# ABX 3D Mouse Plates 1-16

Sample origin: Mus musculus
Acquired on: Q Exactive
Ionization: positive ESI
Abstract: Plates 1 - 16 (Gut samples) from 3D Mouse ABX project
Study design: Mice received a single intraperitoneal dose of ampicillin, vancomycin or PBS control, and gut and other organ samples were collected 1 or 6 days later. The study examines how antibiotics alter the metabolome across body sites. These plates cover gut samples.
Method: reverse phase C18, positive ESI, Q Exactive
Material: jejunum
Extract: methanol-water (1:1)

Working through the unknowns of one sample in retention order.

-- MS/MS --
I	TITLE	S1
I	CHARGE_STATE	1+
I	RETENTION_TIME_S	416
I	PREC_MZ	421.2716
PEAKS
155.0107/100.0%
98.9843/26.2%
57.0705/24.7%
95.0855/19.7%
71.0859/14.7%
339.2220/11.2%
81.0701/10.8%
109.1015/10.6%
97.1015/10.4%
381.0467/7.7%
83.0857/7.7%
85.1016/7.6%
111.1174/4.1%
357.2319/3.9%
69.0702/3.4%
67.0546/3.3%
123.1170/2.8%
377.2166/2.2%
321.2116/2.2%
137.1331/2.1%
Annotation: Tentative composition C21H42O6P+. Class: Glycerophospholipids.
Peak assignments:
57.0705 C4H9+
71.0859 C5H11+
81.0701 C6H9+
83.0857 C6H11+
85.1016 C6H13+
95.0855 C7H11+
97.1015 C7H13+
98.9843 H4O4P+
109.1015 C8H13+
111.1174 C8H15+
155.0107 C3H8O5P+
Chance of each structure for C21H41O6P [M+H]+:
CPA(18:0/0:0), CCCCCCCCCCCCCCCCCC(=O)OCC1COP(=O)(O)O1 (0.41)
not listed (0.59)

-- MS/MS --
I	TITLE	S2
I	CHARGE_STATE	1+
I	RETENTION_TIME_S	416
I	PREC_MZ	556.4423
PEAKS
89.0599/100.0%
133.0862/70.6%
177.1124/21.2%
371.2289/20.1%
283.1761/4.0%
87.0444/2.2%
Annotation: Likely Octaethylene glycol monododecyl ether, CCCCCCCCCCCCOCCOCCOCCOCCOCCOCCOCCOCCO or a close isomer (C28H58O9, [M+NH4]+).
Peak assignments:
89.0599 C4H9O2+
133.0862 C6H13O3+
177.1124 C8H17O4+
283.1761 C12H27O7+
371.2289 C16H35O9+
Chance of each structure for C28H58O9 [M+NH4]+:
Octaethylene glycol monododecyl ether, CCCCCCCCCCCCOCCOCCOCCOCCOCCOCCOCCOCCO (0.75)
not listed (0.25)

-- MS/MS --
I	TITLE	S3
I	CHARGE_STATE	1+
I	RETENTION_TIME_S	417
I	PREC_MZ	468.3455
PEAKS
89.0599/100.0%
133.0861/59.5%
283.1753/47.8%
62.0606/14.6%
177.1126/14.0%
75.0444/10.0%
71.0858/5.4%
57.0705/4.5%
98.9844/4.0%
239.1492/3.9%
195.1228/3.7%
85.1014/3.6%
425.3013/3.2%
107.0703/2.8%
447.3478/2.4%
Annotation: Tentatively the lipid LPE O-18:0 (C23H50NO6P, [M+H]+).
Peak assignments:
57.0705 C4H9+
62.0606 C2H8NO+
71.0858 C5H11+
75.0444 C3H7O2+

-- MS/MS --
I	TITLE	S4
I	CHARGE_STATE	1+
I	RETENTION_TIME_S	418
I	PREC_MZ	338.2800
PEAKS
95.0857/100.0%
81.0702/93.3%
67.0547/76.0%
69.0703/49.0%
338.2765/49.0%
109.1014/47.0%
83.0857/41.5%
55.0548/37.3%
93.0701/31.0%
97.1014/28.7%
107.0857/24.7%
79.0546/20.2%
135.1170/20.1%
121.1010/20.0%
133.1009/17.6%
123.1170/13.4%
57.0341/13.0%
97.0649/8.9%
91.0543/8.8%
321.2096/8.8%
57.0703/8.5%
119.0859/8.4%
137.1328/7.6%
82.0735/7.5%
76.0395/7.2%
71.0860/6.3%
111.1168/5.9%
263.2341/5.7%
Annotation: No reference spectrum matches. Formula candidates: C19H36N3O2+ (score 0.56, explains 97%). If C19H36N3O2+: main product ions: 137.1328 C10H17+, 135.1170 C10H15+, 133.1009 C10H13+, 123.1170 C9H15+, 121.1010 C9H13+, 119.0859 C9H11+, 111.1168 C8H15+, 109.1014 C8H13+, 107.0857 C8H11+, 97.1014 C7H13+, 97.0649 C6H9O+, 95.0857 C7H11+, 93.0701 C7H9+, 91.0543 C7H7+, 83.0857 C6H11+, 81.0702 C6H9+, 79.0546 C6H7+, 76.0395 C2H6NO2+, 71.0860 C5H11+, 69.0703 C5H9+, 67.0547 C5H7+, 57.0703 C4H9+, 57.0341 C3H5O+, 55.0548 C4H7+.

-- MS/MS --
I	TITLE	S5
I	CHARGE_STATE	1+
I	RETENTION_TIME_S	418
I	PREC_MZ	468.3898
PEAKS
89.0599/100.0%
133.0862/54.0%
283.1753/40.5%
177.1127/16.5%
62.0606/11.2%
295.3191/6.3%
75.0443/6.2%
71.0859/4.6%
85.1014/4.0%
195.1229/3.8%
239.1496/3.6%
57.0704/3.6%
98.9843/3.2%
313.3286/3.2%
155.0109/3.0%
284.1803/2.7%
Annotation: Ion C24H54NO7+, likely [M+NH4]+ of C24H50O7; structure open.
Peak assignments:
71.0859 C5H11+
75.0443 C3H7O2+
283.1753 C12H27O7+
Chance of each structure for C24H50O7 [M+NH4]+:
Hexaethylene glycol monododecyl ether, CCCCCCCCCCCCOCCOCCOCCOCCOCCOCCO (0.15)
CCCCCCCCCCC(C)OCCOCCOCCOCCOCCOCCO (in silico) (0.05)
CCCCCCCC(CCCC)OCCOCCOCCOCCOCCOCCO (0.04)
not listed (0.76)

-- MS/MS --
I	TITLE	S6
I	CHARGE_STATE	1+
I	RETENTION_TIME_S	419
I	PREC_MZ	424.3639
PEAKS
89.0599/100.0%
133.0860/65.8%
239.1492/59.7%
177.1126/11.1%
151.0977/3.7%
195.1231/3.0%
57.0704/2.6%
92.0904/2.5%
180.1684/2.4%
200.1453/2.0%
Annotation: Likely Laureth-5, CCCCCCCCCCCCOCCOCCOCCOCCOCCO or a close isomer (C22H46O6, [M+NH4]+).
Peak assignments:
239.1492 C10H23O6+
Chance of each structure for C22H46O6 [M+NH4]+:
Laureth-5, CCCCCCCCCCCCOCCOCCOCCOCCOCCO (0.49)
CCCCCCCCCCC(C)OCCOCCOCCOCCOCCO (0.17)
CCCCCCCCCC(CC)OCCOCCOCCOCCOCCO (0.09)
CCCCCCCC(CCCC)OCCOCCOCCOCCOCCO (0.04)
not listed (0.21)

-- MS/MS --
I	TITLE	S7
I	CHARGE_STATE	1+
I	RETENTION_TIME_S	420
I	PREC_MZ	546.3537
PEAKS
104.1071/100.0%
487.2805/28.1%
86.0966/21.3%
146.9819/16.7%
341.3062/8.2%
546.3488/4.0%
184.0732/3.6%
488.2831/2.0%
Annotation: Ion C26H54NNaO7P+, likely [M+Na]+ of C26H54NO7P; structure open. Class: Glycerophospholipids.
Peak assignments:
86.0966 C5H12N+
104.1071 C5H14NO+
146.9819 C2H5NaO4P+
341.3062 C21H41O3+
487.2805 C23H45NaO7P+
546.3488 precursor

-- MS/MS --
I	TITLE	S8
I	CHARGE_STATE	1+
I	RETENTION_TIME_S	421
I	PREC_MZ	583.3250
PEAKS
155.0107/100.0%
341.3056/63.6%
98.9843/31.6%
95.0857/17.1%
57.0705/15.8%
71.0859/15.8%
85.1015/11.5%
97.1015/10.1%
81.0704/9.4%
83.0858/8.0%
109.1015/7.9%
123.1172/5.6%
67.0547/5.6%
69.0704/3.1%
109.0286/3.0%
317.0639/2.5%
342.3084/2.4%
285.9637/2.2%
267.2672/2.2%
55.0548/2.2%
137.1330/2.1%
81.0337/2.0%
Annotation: Probably LPI 18:0, C27H53O12P, as [M+H-H2O]+.
Peak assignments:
57.0705 C4H9+
67.0547 C5H7+
71.0859 C5H11+
81.0704 C6H9+
83.0858 C6H11+
85.1015 C6H13+
95.0857 C7H11+
97.1015 C7H13+
98.9843 H4O4P+
109.1015 C8H13+
123.1172 C9H15+
155.0107 C3H8O5P+
341.3056 C21H41O3+

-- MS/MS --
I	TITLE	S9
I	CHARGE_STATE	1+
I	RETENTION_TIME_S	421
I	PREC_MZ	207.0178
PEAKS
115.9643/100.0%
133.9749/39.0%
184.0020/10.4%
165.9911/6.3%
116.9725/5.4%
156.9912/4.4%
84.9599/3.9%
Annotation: Reads as inorganic or metal-containing ion.

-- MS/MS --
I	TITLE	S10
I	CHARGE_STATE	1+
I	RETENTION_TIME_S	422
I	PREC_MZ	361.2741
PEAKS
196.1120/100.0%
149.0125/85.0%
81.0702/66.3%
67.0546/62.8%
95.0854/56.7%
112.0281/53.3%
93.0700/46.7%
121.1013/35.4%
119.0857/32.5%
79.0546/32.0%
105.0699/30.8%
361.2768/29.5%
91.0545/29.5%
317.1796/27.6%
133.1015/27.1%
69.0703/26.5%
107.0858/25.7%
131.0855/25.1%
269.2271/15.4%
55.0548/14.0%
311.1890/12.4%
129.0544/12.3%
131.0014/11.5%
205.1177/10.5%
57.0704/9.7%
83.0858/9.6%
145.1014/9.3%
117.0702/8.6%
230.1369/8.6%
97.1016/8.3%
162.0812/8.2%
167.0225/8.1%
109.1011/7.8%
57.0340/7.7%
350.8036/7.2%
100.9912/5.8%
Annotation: Composition C23H37O3+; not identified further.
Peak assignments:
55.0548 C4H7+
57.0340 C3H5O+
57.0704 C4H9+
67.0546 C5H7+
69.0703 C5H9+
79.0546 C6H7+
81.0702 C6H9+
83.0858 C6H11+
91.0545 C7H7+
93.0700 C7H9+
95.0854 C7H11+
97.1016 C7H13+
105.0699 C8H9+
107.0858 C8H11+
109.1011 C8H13+
117.0702 C9H9+
119.0857 C9H11+
121.1013 C9H13+
129.0544 C6H9O3+
131.0855 C10H11+
133.1015 C10H13+
145.1014 C11H13+
269.2271 C20H29+
361.2768 precursor

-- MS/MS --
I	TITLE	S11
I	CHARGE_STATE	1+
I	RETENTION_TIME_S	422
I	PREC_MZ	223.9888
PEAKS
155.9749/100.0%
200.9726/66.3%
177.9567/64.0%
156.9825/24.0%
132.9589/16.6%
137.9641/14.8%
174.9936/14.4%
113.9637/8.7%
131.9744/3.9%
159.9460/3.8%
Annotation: Reads as inorganic or metal-containing ion.

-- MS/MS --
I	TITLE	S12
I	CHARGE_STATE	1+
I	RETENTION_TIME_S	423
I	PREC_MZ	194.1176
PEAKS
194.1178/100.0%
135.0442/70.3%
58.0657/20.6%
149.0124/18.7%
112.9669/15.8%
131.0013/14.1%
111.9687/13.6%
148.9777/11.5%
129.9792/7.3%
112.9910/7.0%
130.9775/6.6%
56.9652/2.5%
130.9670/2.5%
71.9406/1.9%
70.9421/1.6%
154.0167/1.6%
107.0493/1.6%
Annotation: Ion C11H16NO2+, likely [M]+ of C11H16NO2; structure open.
Peak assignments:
58.0657 C3H8N+
135.0442 C8H7O2+
194.1178 precursor
Chance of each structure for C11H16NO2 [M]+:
(4-carboxyphenyl)methyl-trimethylazanium, C[N+](C)(C)Cc1ccc(C(=O)O)cc1 (0.50)
not listed (0.50)

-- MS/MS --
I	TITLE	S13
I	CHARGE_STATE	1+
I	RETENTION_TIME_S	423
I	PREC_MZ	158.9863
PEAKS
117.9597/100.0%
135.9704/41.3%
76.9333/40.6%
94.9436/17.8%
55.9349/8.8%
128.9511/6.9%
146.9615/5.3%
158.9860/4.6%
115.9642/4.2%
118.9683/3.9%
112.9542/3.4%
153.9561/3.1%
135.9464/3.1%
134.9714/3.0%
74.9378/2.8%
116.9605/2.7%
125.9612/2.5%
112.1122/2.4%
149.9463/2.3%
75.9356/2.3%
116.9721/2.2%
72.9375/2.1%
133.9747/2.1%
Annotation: Reads as inorganic or metal-containing ion.

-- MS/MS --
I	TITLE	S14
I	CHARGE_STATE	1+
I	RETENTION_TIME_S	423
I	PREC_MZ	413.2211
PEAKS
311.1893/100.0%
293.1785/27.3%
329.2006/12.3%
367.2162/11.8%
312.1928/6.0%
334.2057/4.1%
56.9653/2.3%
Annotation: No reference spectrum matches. Formula candidates: C19H33N4O4S+ (score 0.20, explains 92%). Precursor loses CH2O2 to 367.2162.

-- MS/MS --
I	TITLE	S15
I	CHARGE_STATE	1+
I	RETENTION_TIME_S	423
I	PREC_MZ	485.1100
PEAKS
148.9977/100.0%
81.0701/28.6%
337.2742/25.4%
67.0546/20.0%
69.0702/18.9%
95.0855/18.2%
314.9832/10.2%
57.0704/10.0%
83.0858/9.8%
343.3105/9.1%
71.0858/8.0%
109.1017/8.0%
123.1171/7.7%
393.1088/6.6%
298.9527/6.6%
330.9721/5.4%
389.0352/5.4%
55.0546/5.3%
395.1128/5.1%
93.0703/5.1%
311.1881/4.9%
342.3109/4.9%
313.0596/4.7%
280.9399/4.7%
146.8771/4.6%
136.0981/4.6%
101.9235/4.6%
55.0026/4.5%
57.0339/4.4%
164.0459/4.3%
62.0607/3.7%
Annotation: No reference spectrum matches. No formula scored well. Low-mass fragments fit 123.1171 C9H15+, 109.1017 C8H13+, 95.0855 C7H11+, 93.0703 C7H9+, 83.0858 C6H11+, 81.0701 C6H9+, 71.0858 C5H11+, 69.0702 C5H9+, 67.0546 C5H7+, 57.0704 C4H9+, 55.0546 C4H7+.

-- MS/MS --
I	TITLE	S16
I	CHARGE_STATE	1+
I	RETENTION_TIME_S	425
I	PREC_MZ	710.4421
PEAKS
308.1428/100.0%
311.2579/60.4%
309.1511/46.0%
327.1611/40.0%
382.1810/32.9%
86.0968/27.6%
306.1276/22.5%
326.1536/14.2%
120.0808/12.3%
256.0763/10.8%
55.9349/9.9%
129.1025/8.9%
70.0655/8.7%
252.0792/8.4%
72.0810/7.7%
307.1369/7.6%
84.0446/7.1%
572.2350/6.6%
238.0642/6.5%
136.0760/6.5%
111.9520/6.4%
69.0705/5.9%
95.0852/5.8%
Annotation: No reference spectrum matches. Formula candidates: C45H60NO6+ (score 0.27, explains 87%). Low-mass fragments fit 136.0760 C8H10NO+, 129.1025 C6H13N2O+, 120.0808 C8H10N+, 95.0852 C7H11+, 86.0968 C5H12N+, 84.0446 C4H6NO+, 72.0810 C4H10N+, 70.0655 C4H8N+, 69.0705 C5H9+. Commonly read as 86.0968 (leucine or isoleucine immonium), though other structures fit.
